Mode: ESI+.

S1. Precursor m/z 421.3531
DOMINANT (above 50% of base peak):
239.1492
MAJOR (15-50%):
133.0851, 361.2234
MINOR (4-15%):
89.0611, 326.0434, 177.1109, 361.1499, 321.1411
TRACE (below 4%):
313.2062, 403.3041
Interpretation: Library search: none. Ranked ion formulas (unconfirmed): C23H49O6+ (score 0.66, explains 49%). Top candidate: [M+H]+ of C23H48O6. Small ions: 89.0611 C4H9O2+. tR 128 s.

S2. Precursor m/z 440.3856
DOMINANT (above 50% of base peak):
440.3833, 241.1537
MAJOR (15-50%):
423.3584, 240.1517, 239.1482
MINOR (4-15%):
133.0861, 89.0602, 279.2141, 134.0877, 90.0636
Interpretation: Ion formula probably C23H52NO6+. The selected precursor is its M+2 isotope peak. tR 128 s.

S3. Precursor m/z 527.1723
DOMINANT (above 50% of base peak):
527.1727 [precursor]
MAJOR (15-50%):
328.2038, 327.2005, 510.1883, 471.1089 [C19H30KO7P2+ loss of C4H8], 510.4044
MINOR (4-15%):
133.0855 [C6H13O3+], 454.1248, 89.0609 [C4H9O2+], 177.1118 [C8H17O4+]
Interpretation: Ion C23H38KO7P2+, likely [M+K]+ of C23H38O7P2; structure open. Another ion of the same compound would help confirm this. Confidence 0.75. tR 129 s.

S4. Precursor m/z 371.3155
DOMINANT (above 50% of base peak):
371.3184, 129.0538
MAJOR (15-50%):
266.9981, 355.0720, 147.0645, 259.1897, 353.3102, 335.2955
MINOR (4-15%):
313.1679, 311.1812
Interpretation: The ion is C22H43O4+. tR 130 s.

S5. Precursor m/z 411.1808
DOMINANT (above 50% of base peak):
133.0644 [C9H9O+], 411.1809 [precursor]
MINOR (4-15%):
277.1071 [C15H17O5+ loss of C9H10O], 310.1701, 261.1114 [C15H17O4+ loss of C9H10O2]
TRACE (below 4%):
105.0705, 296.1865, 151.0748, 351.2279, 369.1237
Interpretation: Ion formula probably C24H27O6+. Confidence 0.53. tR 130 s.
Candidates for C24H26O6 [M+H]+, with the chance of each: CCc1ccc(C(=O)OC2COC3C(OC(=O)c4ccc(CC)cc4)COC23)cc1 (5%) | Cc1cc(C)cc(C(=O)OC2COC3C2OC2OC(c4cc(C)cc(C)c4)OC23)c1 (in silico) (4%) | Cc1cc(C)cc(C(=O)OC2COC3C(OC(=O)c4cc(C)cc(C)c4)COC23)c1 (in silico) (3%) | something else (88%)

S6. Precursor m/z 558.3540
DOMINANT (above 50% of base peak):
558.3533 [precursor]
MAJOR (15-50%):
499.2779 [C24H45NaO7P+ loss of C3H9N]
MINOR (4-15%):
119.0859 [C9H11+], 353.3043
TRACE (below 4%):
104.1069 [C5H14NO+], 146.9798, 133.0659, 438.2042, 556.5613, 523.4025
Interpretation: Likely the lipid LPC 19:1 (C27H54NO7P, [M+Na]+). Confidence 0.80. tR 131 s.

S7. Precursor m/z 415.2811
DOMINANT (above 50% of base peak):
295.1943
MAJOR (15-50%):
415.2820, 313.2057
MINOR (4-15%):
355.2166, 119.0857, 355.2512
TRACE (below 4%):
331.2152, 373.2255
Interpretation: The ion is C21H44KO5+. Another ion of the same compound would help confirm this. Much of the strong signal is not assigned to this ion. tR 134 s.

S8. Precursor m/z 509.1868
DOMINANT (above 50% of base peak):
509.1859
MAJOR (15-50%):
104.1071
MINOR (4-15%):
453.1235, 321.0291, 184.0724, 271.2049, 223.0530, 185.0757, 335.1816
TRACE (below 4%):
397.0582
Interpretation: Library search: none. No confident formula. Losses from the precursor: C4H8 to 453.1235. Small ions: 104.1071 C5H14NO+. Commonly read as 104.1071 (choline), though other structures fit. tR 134 s.

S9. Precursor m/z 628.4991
DOMINANT (above 50% of base peak):
628.5004 [precursor]
MAJOR (15-50%):
415.2547 [C18H39O10+]
MINOR (4-15%):
133.0861 [C6H13O3+], 177.1123 [C8H17O4+], 89.0607 [C4H9O2+]
TRACE (below 4%):
611.4722 [C32H67O10+ loss of NH3], 546.3549, 221.1385 [C10H21O5+], 371.2277 [C16H35O9+], 327.2014
Interpretation: Ion C32H70NO10+, likely [M+NH4]+ of C32H66O10; structure open. Confidence 0.84. tR 137 s.
Candidates for C32H66O10 [M+NH4]+, with the chance of each: CCCCCCCCCCCCCCOCCOCCOCCOCCOCCOCCOCCOCCOCCO (44%) | CCCCCCCCCCCCC(C)OCCOCCOCCOCCOCCOCCOCCOCCOCCO (in silico) (3%) | something else (53%)

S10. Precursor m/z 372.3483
DOMINANT (above 50% of base peak):
372.3486 [precursor], 283.2631 [C18H35O2+ loss of C4H11NO]
MINOR (4-15%):
263.2366, 355.3218 [C22H43O3+ loss of NH3], 355.2858, 337.3127 [C22H41O2+ loss of H2O + NH3], 337.2729, 245.2275, 135.1159 [C10H15+], 301.2921
Interpretation: Ion formula probably C22H46NO3+. Confidence 0.80. tR 138 s.

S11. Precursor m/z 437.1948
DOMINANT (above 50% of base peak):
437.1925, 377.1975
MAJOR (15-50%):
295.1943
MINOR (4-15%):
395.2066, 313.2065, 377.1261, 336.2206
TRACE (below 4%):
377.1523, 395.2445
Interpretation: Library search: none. Ranked ion formulas (unconfirmed): C22H30KN4O3+ (score 0.81, explains 80%). Top candidate: [M+K]+ of C22H30N4O3. tR 138 s.

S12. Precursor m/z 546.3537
DOMINANT (above 50% of base peak):
546.3539 [precursor], 487.2806 [C23H45NaO7P+ loss of C3H9N]
MAJOR (15-50%):
341.3060 [C21H41O3+], 146.9816 [C2H5NaO4P+]
TRACE (below 4%):
86.0971, 104.1068, 544.5980
Interpretation: Tentatively the lipid LPC 18:0 (C26H54NO7P, [M+Na]+). Confidence 0.66. tR 139 s.

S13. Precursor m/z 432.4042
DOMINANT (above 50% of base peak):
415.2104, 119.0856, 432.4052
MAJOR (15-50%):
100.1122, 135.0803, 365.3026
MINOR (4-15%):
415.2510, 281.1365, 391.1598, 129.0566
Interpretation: Ion formula probably C25H54NO4+. tR 141 s.

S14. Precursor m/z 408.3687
DOMINANT (above 50% of base peak):
195.1230 [C8H19O5+]
MAJOR (15-50%):
391.3424 [C22H47O5+ loss of NH3], 408.3687 [precursor], 133.0860, 89.0611
MINOR (4-15%):
177.1123, 151.0968 [C6H15O4+]
Interpretation: Tentatively 2-[2-[2-(2-tetradecoxyethoxy)ethoxy]ethoxy]ethanol, CCCCCCCCCCCCCCOCCOCCOCCOCCO or a related isomer (C22H46O5, [M+NH4]+). Class: Organooxygen compounds. Confidence 0.51. tR 158 s.
Candidates for C22H46O5 [M+NH4]+, with the chance of each: 2-[2-[2-(2-tetradecoxyethoxy)ethoxy]ethoxy]ethanol, CCCCCCCCCCCCCCOCCOCCOCCOCCO (51%) | something else (49%)

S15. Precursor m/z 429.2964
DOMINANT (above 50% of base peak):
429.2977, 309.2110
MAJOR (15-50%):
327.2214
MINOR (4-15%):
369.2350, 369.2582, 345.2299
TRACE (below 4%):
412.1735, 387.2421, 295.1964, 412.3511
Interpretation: The ion is C22H46KO5+. Another ion of the same compound would help confirm this. tR 159 s.

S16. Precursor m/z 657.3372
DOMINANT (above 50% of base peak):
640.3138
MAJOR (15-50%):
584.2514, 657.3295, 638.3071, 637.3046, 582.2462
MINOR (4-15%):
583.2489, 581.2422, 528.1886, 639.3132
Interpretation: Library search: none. No confident formula. Losses from the precursor: NH3 to 640.3138. tR 159 s.

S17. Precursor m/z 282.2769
DOMINANT (above 50% of base peak):
282.2797 [precursor]
MAJOR (15-50%):
265.2530 [C18H33O+ loss of NH3]
MINOR (4-15%):
247.2422 [C18H31+ loss of H2O + NH3], 69.0714 [C5H9+], 135.1166 [C10H15+ loss of C8H21NO]
TRACE (below 4%):
97.1024 [C7H13+ loss of C11H23NO], 121.1003 [C9H13+ loss of C9H23NO], 55.0563, 83.0868 [C6H11+ loss of C12H25NO], 57.0726
Interpretation: Tentatively the lipid FA 18:1 amide (C18H35NO, [M+H]+). Confidence 0.60. tR 166 s.

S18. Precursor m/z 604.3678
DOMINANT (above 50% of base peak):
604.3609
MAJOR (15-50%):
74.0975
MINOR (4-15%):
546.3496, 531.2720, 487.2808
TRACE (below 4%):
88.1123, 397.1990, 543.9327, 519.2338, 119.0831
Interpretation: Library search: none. No confident formula. Small ions: 88.1123 C5H14N+, 74.0975 C4H12N+. tR 175 s.

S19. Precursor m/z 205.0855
DOMINANT (above 50% of base peak):
149.0231 [C8H5O3+ loss of C4H8]
MINOR (4-15%):
121.0278 [C7H5O2+ loss of C5H8O], 188.1455
TRACE (below 4%):
84.9980, 103.0045, 145.0549, 93.0345, 158.1025
Interpretation: Likely Monobutyl phthalate, CCCCOC(=O)c1ccccc1C(=O)O or a close isomer (C12H14O4, [M+H-H2O]+). Confidence 0.84. tR 176 s.
Candidates for C12H14O4 [M+H-H2O]+, with the chance of each: Monobutyl phthalate, CCCCOC(=O)c1ccccc1C(=O)O (40%) | something else (60%)

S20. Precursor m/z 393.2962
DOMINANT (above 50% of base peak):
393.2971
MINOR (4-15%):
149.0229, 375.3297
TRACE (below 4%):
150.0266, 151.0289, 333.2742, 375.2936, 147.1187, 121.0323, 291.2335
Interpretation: The ion is C22H42NaO4+. A better scan would help confirm this. tR 177 s.

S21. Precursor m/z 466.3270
DOMINANT (above 50% of base peak):
466.3299 [precursor]
MAJOR (15-50%):
294.3146 [C20H40N+ loss of C3H9O6P], 239.1480
MINOR (4-15%):
312.3289 [C20H42NO+ loss of C3H7O5P], 449.3836, 448.3173 [C23H47NO5P+ loss of H2O], 406.2379
TRACE (below 4%):
448.3934, 406.2863, 302.1427
Interpretation: Ion C23H49NO6P+, likely [M+H]+ of C23H48NO6P; structure open. Confidence 0.87. tR 179 s.
Candidates for C23H48NO6P [M+H]+, with the chance of each: CCCCCCCCC=CCCCCCCCCNCCOP(=O)(O)OCC(O)CO (in silico) (11%) | CCCCCCCCC=CCCCCCCCCC(CN)OP(=O)(O)OCC(O)CO (6%) | something else (83%)

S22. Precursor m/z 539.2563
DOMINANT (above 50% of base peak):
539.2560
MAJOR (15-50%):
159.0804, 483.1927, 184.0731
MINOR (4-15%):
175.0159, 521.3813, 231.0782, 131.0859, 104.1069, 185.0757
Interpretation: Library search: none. No confident formula. Losses from the precursor: C4H8 to 483.1927. Small ions: 131.0859 C10H11+, 104.1069 C5H14NO+. tR 179 s.

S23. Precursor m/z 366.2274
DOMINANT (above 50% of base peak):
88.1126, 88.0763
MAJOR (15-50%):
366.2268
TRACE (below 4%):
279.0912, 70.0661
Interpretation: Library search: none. Ranked ion formulas (unconfirmed): C20H32NO5+ (score 0.74, explains 84%). If C20H32NO5+: peaks explained: 88.1126 C5H14N+, 88.0763 C4H10NO+. tR 181 s.

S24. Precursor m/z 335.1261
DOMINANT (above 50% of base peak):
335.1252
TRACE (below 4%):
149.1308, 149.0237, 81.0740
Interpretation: Ion formula probably C19H20NaO4+. tR 184 s.

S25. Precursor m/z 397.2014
DOMINANT (above 50% of base peak):
397.2004 [precursor], 119.0858 [C9H11+]
MAJOR (15-50%):
263.1287 [C15H19O4+ loss of C9H10O]
MINOR (4-15%):
133.0648 [C9H9O+], 135.0796 [C9H11O+], 365.3031
TRACE (below 4%):
173.0986, 107.0849, 217.1228, 171.1186
Interpretation: The ion is C24H29O5+. Confidence 0.94. tR 184 s.
Candidates for C24H30O6 [M+H-H2O]+, with the chance of each: Dimethyldibenzylidene sorbitol, Cc1ccc(C2OC3COC(c4ccc(C)c(C)c4)OC3C(C(O)CO)O2)cc1C (21%) | Cc1ccc(C)c(C2OC3COC(c4cc(C)ccc4C)OC3C(C(O)CO)O2)c1 (4%) | something else (75%)

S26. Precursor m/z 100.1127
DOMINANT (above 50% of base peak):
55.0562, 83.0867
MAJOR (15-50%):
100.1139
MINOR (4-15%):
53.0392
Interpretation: The ion is C6H14N+. Much of the strong signal is not assigned to this ion. tR 186 s.

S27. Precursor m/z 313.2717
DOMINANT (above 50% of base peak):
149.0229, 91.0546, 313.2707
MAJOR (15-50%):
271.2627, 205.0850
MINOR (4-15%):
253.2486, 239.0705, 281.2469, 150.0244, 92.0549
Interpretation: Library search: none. No confident formula. Losses from the precursor: C2H2O to 271.2627. Small ions: 91.0546 C7H7+. Commonly read as 91.0546 (benzyl or tropylium), though other structures fit. tR 189 s.

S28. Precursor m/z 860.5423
DOMINANT (above 50% of base peak):
860.5408 [precursor]
MAJOR (15-50%):
801.4672 [C43H71NaO10P+ loss of C3H9N]
MINOR (4-15%):
677.4755
TRACE (below 4%):
719.5567
Interpretation: Likely the lipid PC 38:6;O2 (C46H80NO10P, [M+Na]+). Confidence 0.78. tR 193 s.

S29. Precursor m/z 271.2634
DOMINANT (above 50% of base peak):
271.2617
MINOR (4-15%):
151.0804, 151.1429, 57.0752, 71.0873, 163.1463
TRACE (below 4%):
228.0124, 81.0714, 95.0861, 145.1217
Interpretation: Ion C17H35O2+, likely [M+H]+ of C17H34O2; structure open. tR 194 s.

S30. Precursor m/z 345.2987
DOMINANT (above 50% of base peak):
327.2908 [C20H39O3+ loss of H2O]
MAJOR (15-50%):
253.2532 [C17H33O+ loss of C3H8O3], 345.3015 [precursor]
MINOR (4-15%):
57.0723, 271.2639 [C17H35O2+ loss of C3H6O2], 71.0874, 95.0863 [C7H11+], 85.1022 [C6H13+]
TRACE (below 4%):
109.1014, 81.0710
Interpretation: Tentatively the lipid MG 17:0 (C20H40O4, [M+H]+). Confidence 0.62. tR 197 s.

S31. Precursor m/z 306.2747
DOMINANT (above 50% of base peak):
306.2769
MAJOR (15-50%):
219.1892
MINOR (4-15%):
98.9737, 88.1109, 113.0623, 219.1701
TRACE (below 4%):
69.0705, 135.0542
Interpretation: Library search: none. No confident formula. Small ions: 88.1109 C5H14N+, 69.0705 C5H9+. tR 207 s.

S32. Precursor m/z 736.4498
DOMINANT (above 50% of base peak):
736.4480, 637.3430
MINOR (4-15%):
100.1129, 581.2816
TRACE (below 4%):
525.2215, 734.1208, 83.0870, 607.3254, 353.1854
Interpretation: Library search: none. Ranked ion formulas (unconfirmed): C36H66NO14+ (score 0.09, explains 89%). Small ions: 100.1129 C6H14N+. tR 208 s.

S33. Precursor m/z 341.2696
DOMINANT (above 50% of base peak):
117.0175 [C4H5O4+], 99.0076 [C4H3O3+]
MAJOR (15-50%):
229.1418 [C12H21O4+ from *OC(=O)C=CC(=O)OCC(CC)CCCC], 301.1397, 341.2696 [precursor]
MINOR (4-15%):
309.2773, 71.0861 [C5H11+], 57.0715, 281.2460 [C18H33O2+ loss of C2H4O2], 247.0670
Interpretation: Likely Bis(2-ethylhexyl), CCCCC(CC)COC(=O)C=CC(=O)OCC(CC)CCCC (C20H36O4, [M+H]+). Confidence 0.76. tR 210 s.
Candidates for C20H36O4 [M+H]+, with the chance of each: Bis(2-ethylhexyl), CCCCC(CC)COC(=O)C=CC(=O)OCC(CC)CCCC (76%) | something else (24%)

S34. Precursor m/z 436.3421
DOMINANT (above 50% of base peak):
436.3422 [precursor]
MAJOR (15-50%):
149.0222 [C8H5O3+], 391.2817 [C24H39O4+ loss of C2H7N], 419.3750
MINOR (4-15%):
279.1571 [C16H23O4+ loss of C10H23N], 376.8568, 167.0306, 71.0892, 363.1719, 377.1289
Interpretation: Ion formula probably C26H46NO4+. This spectrum alone may not be enough to confirm it. Confidence 0.61. tR 215 s.

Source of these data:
Run type: pooled QC
Title: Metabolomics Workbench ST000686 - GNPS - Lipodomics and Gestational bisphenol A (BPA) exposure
